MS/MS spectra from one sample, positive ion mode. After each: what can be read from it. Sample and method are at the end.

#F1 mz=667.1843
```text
[125.0590, 5] = C7H9O2+
[151.0774, 5]
[159.1194, 5]
[166.0754, 6]
[187.1169, 5]
[272.0612, 5]
[300.0630, 11]
[329.0549, 6]
[346.0735, 10]
[347.0646, 5]
[359.1007, 5]
[359.1295, 6]
[361.0928, 100]
[362.0915, 16]
[363.0988, 6]
[665.2345, 5]
[665.3188, 5]
[667.1865, 8] = C30H35O17+ (precursor)
```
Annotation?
Ion formula probably C30H35O17+. (p = 0.66). Observed at 3.5 min.

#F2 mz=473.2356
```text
[91.0561, 17]
[93.0693, 47] = C7H9+
[108.0689, 16]
[116.9813, 16] = C3HO5+
[121.0629, 24] = C8H9O+
[121.1012, 62] = C9H13+
[122.1021, 20]
[131.0863, 19] = C10H11+
[141.0522, 25]
[149.0951, 89] = C10H13O+
[163.0976, 18]
[167.1060, 33] = C10H15O2+
[177.0516, 15]
[231.1053, 20]
[311.1505, 100] = C16H23O6+
[312.1524, 44]
[451.1482, 23]
[470.2553, 25]
```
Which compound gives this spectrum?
Ion formula probably C23H37O10+. A better scan would help confirm this. (p = 0.73). Observed at 3.5 min.

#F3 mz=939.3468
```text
[121.0998, 31] = C9H13+
[149.0980, 16]
[165.0174, 19] = C8H5O4+
[177.0537, 30] = C10H9O3+
[195.0289, 28] = C9H7O5+
[207.0627, 24] = C11H11O4+
[255.0317, 18] = C7H11O10+
[293.1414, 17]
[303.0862, 100] = C16H15O6+
[304.0884, 16]
[311.1491, 29] = C16H23O6+
[315.0835, 36] = C17H15O6+
[345.0933, 25] = C18H17O7+
[449.1568, 14] = C26H25O7+
[465.1376, 16] = C22H25O11+
[595.2297, 18]
[596.2229, 19]
[613.2247, 18] = C32H37O12+
```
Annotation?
Likely formula C44H58O22 ([M+H]+, ion C44H59O22+). A better scan would help confirm this. (p = 0.74). Observed at 3.5 min.

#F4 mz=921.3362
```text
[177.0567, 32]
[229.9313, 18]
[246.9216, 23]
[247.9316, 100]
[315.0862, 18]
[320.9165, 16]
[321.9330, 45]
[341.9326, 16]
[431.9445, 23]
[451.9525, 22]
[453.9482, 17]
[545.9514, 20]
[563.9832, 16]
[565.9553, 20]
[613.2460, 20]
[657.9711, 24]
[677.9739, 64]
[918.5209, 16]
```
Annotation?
Ion formula probably C44H57O21+. Another ion of the same compound would help confirm this. Some main peaks are unassigned, so the spectrum may be mixed. Observed at 3.5 min.

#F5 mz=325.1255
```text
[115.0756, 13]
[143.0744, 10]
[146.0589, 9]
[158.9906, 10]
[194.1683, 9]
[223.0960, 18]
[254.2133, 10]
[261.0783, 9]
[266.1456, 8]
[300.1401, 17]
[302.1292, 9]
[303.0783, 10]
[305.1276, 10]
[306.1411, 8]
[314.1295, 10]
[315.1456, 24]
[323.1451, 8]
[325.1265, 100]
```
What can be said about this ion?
Ion formula probably C14H22NaO7+. The call may need more than this one scan. Observed at 3.6 min.

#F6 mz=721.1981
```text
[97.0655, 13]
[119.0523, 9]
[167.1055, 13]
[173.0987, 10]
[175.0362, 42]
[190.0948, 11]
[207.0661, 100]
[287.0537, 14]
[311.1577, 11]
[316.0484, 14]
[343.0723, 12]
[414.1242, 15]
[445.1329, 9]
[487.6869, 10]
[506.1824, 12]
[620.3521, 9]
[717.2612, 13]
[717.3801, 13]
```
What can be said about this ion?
Small ions: 97.0655 C6H9O+. Observed at 3.6 min.

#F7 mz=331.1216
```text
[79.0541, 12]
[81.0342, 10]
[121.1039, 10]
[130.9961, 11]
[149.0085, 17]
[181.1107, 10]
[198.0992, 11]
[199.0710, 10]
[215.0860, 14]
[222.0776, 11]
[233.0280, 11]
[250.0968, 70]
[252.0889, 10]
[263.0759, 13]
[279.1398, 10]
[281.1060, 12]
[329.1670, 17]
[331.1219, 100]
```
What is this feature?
Small ions: 79.0541 C6H7+. Observed at 3.6 min.

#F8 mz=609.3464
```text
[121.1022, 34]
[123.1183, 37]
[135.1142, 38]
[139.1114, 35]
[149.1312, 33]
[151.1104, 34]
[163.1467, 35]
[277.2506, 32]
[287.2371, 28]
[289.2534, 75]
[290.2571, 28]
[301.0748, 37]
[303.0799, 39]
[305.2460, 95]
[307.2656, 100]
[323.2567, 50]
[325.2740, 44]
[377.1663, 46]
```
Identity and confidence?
Small ions: 121.1022 C9H13+. Observed at 3.6 min.

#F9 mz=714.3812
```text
[136.0752, 8] = C8H10NO+
[169.1326, 19] = C9H17N2O+
[197.1301, 13] = C15H17+
[207.0626, 5]
[233.1263, 4]
[347.0704, 5]
[360.1931, 6]
[361.1906, 4]
[405.1187, 10] = C20H21O9+
[417.2143, 4]
[490.2625, 5]
[500.2531, 5]
[518.2579, 10]
[556.3082, 4]
[587.3257, 5]
[696.3770, 10]
[712.2357, 4]
[714.3812, 100] = C35H52N7O9+ (precursor)
```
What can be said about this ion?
Likely formula C35H51N7O9 ([M+H]+, ion C35H52N7O9+). Class: Carboxylic acids and derivatives. A better scan would help confirm this. (p = 0.92). Observed at 3.6 min.
Candidates for C35H51N7O9 [M+H]+, with the chance of each: CC(C)C1NC(=O)C2CCCN2C(=O)C(C(C)C)NC(=O)C2CCCN2C(=O)C(C(C)O)NC(=O)CNC(=O)C(Cc2ccc(O)cc2)NC1=O (in silico): 0.19; other: 0.81

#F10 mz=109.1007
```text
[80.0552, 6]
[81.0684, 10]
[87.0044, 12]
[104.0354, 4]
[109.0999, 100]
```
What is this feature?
Ion formula probably C8H13+. Observed at 3.7 min.

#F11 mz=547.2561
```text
[145.1021, 22] = C11H13+
[177.0556, 23] = C10H9O3+
[311.1445, 26]
[337.1779, 20] = C22H25O3+
[339.1568, 24] = C21H23O4+
[353.1728, 21] = C22H25O4+
[356.2036, 23]
[389.1959, 22] = C22H29O6+
[405.2070, 44]
[423.2191, 49]
[433.2003, 38] = C27H29O5+
[441.2202, 30]
[451.2089, 34] = C27H31O6+ loss of C2H8O4
[469.2214, 100] = C27H33O7+ loss of C2H6O3
[470.2250, 38]
[487.2264, 27] = C27H35O8+ loss of C2H4O2
[544.2181, 21]
[547.2495, 34] = C29H39O10+ (precursor)
```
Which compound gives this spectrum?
Ion formula probably C29H39O10+. (p = 0.61). Observed at 3.7 min.

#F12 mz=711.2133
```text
[152.0595, 4]
[171.1082, 5]
[192.0603, 4]
[259.1057, 4]
[273.1412, 5]
[348.0836, 4]
[349.2383, 4] = C21H33O4+
[357.0712, 5]
[360.0489, 5]
[375.0725, 28]
[376.0731, 5]
[405.1175, 100] = C20H21O9+
[406.1199, 19]
[431.1604, 4]
[436.1743, 4]
[442.2626, 4]
[709.3564, 4]
[711.2113, 10] = C32H39O18+ (precursor)
```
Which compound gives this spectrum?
Ion formula probably C32H39O18+. (p = 0.82). Observed at 3.7 min.

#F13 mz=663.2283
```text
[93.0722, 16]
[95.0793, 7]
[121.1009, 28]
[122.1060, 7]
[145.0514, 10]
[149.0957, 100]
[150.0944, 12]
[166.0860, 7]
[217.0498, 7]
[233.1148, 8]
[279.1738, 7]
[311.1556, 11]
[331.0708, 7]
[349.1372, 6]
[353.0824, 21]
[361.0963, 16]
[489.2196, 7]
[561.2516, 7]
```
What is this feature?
Small ions: 121.1009 C9H13+. Observed at 3.7 min.

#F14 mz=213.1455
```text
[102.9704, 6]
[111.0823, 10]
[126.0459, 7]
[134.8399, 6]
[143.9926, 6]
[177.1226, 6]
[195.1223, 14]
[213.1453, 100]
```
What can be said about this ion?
Ion formula probably C10H22NaO3+. Another ion of the same compound would help confirm this. Observed at 3.7 min.

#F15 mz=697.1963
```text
[128.0424, 5]
[207.0720, 5]
[295.0926, 5] = C18H15O4+
[297.2147, 5]
[318.0371, 10]
[333.0596, 12] = C16H13O8+
[335.0662, 7]
[343.0485, 8] = C10H15O13+
[346.2823, 5]
[361.0587, 10] = C10H17O14+
[362.0621, 5]
[389.1215, 20] = C20H21O8+
[390.1238, 9]
[391.1004, 100] = C19H19O9+
[392.1059, 39]
[694.4554, 9]
[695.2033, 5]
[695.3535, 5]
```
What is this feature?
Ion formula probably C31H37O18+. (p = 0.60). Observed at 3.8 min.
Candidates for C31H36O18 [M+H]+, with the chance of each: COc1cc(-c2oc3c(OC)c(O)c(OC)c(OC)c3c(=O)c2OC2OC(COC(=O)CC(C)(O)CC(=O)O)C(O)C(O)C2O)ccc1O: 0.20; other: 0.80

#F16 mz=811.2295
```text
[109.0285, 3]
[127.0378, 8] = C6H7O3+
[145.0509, 6]
[187.0677, 4]
[233.1010, 4]
[272.0648, 5]
[289.0893, 4]
[301.0690, 5] = C16H13O6+
[307.1004, 4] = C12H19O9+
[316.0303, 3]
[328.0575, 3]
[331.0896, 4]
[346.0628, 12]
[361.0898, 100] = C18H17O8+
[362.0963, 12]
[363.0956, 4]
[736.4016, 3]
[811.2207, 7] = C36H43O21+ (precursor)
```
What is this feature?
Ion formula probably C36H43O21+. (p = 0.80). Observed at 3.8 min.

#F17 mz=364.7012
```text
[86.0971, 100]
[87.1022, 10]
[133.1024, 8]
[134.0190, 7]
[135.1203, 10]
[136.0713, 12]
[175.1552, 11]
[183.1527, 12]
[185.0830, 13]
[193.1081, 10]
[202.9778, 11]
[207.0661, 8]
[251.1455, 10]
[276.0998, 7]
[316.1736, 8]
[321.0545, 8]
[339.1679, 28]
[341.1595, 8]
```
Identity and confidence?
Small ions: 86.0971 C5H12N+. Observed at 3.9 min.

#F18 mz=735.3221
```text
[191.0843, 2]
[294.1176, 2]
[327.1431, 2]
[376.1437, 4]
[384.1738, 2]
[560.2794, 2]
[636.2943, 3]
[686.3497, 2]
[707.3254, 7] = C36H44N8NaO6+ loss of CO
[714.3287, 3]
[714.3595, 2]
[715.3398, 5]
[716.3477, 2]
[731.3489, 3]
[731.4236, 2]
[732.3072, 3]
[732.8088, 5]
[735.3221, 100] = C37H44N8NaO7+ (precursor)
```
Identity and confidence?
Tentatively Citrusin II, CC1NC(=O)C2CCCN2C(=O)CNC(=O)CNC(=O)C(Cc2c[nH]c3ccccc23)NC(=O)C(Cc2ccccc2)NC(=O)C2CCCN2C1=O or a related isomer (C37H44N8O7, [M+Na]+). A better scan would help confirm this. (p = 0.51). Observed at 3.9 min.

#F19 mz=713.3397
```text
[120.0817, 4] = C8H10N+
[125.0723, 3]
[159.0906, 7] = C10H11N2+
[160.0914, 2]
[205.0971, 2] = C11H13N2O2+
[212.1392, 2] = C10H18N3O2+
[256.1412, 4]
[257.1499, 3]
[262.1142, 2] = C8H16N5O5+
[284.1381, 4] = C16H18N3O2+
[353.1982, 2]
[381.1902, 5]
[588.2928, 2]
[642.3038, 3] = C34H40N7O6+ loss of C3H5NO
[685.3483, 13] = C36H45N8O6+ loss of CO
[686.3483, 5]
[687.3389, 3]
[713.3402, 100] = C37H45N8O7+ (precursor)
```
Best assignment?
Likely formula C37H44N8O7 ([M+H]+, ion C37H45N8O7+). Class: Carboxylic acids and derivatives. A better scan would help confirm this. (p = 0.93). Observed at 4.0 min.
Candidates for C37H44N8O7 [M+H]+, with the chance of each: CC1NC(=O)CNC(=O)CNC(=O)C(Cc2ccccc2)NC(=O)C(Cc2c[nH]c3ccccc23)NC(=O)C2CCCN2C(=O)C2CCCN2C1=O (in silico): 0.19; other: 0.81

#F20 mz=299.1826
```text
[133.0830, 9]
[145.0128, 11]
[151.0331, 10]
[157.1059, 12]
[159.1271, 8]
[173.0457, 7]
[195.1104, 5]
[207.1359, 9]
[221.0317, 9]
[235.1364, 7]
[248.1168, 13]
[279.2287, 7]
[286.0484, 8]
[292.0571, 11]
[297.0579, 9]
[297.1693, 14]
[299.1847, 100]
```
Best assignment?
Ion formula probably C16H27O5+. A better scan would help confirm this. Observed at 4.0 min.

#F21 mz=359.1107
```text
[87.0178, 2]
[159.0406, 2]
[162.0667, 3]
[163.0761, 2] = C10H11O2+
[168.0569, 2]
[270.0921, 6]
[298.0822, 20]
[298.1185, 2]
[299.0841, 4]
[300.0559, 2]
[326.0785, 9]
[327.0839, 3]
[329.0651, 3] = C17H13O7+ loss of C2H6
[343.0913, 2]
[344.0878, 15]
[345.0886, 3]
[357.1837, 2]
[359.1099, 100] = C19H19O7+ (precursor)
```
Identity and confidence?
Ion formula probably C19H19O7+. (p = 0.63). Observed at 4.0 min.
Candidates for C19H18O7 [M+H]+, with the chance of each: 4-(3-hydroxy-4-methoxyphenyl)-5,6,7-trimethoxychromen-2-one, COc1ccc(-c2cc(=O)oc3cc(OC)c(OC)c(OC)c23)cc1O: 0.14; 3'-Hydroxy-4',5',7,8-tetramethoxyflavone, COc1cc(-c2cc(=O)c3ccc(OC)c(OC)c3o2)cc(O)c1OC: 0.06; 8-Hydroxy-5,7,3',4'-tetramethoxy-4-phenylcoumarin, COc1ccc(-c2cc(=O)oc3c(O)c(OC)cc(OC)c23)cc1OC: 0.06; other: 0.74

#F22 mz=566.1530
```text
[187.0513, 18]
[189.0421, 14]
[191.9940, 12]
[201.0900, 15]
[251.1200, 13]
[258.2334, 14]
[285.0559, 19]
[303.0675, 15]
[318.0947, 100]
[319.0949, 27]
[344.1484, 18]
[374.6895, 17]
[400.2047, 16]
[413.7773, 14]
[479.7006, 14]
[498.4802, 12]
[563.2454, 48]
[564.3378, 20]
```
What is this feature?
Ion formula probably C25H28NO14+. A better scan would help confirm this. Observed at 4.0 min.

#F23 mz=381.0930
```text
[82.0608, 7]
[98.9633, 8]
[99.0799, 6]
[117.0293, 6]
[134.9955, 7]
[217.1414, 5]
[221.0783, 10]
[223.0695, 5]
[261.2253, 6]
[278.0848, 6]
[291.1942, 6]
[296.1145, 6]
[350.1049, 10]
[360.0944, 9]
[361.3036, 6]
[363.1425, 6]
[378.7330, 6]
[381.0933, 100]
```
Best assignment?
Ion formula probably C19H18NaO7+. A better scan would help confirm this. Observed at 4.1 min.

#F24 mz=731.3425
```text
[101.0234, 12] = C4H5O3+
[151.0737, 13] = C9H11O2+
[193.1577, 16] = C13H21O+
[207.0703, 21]
[229.1437, 15]
[255.0486, 13]
[269.1675, 24]
[321.9075, 15]
[390.0841, 15]
[420.1460, 13]
[481.2199, 13]
[511.1573, 16]
[569.3079, 25]
[597.1674, 14]
[728.2842, 28]
[728.3929, 19]
[729.3252, 99]
[731.3426, 100] = C37H47N8O8+ (precursor)
```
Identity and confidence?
Ion formula probably C37H47N8O8+. Another ion of the same compound would help confirm this. (p = 0.52). Observed at 4.1 min.

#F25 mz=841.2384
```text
[99.0355, 8]
[127.0385, 13] = C6H7O3+
[145.0531, 11]
[163.0789, 8]
[177.0039, 8] = C5H5O7+
[213.0398, 11] = C9H9O6+
[227.0923, 8] = C11H15O5+
[289.0981, 13] = C23H13+
[355.2264, 9] = C23H31O3+
[361.0529, 10] = C17H13O9+
[376.0756, 10]
[391.1032, 100]
[392.1092, 30]
[484.2190, 15]
[758.3070, 8]
[837.7476, 9]
[839.3606, 11]
[841.2451, 13] = C37H45O22+ (precursor)
```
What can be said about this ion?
Ion formula probably C37H45O22+. A better scan would help confirm this. (p = 0.79). Observed at 4.1 min.

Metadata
Source: Citrus sinensis
Mass spectrometer: maXis 4G
Extract: ethanol (100%)
Material: leaf
Data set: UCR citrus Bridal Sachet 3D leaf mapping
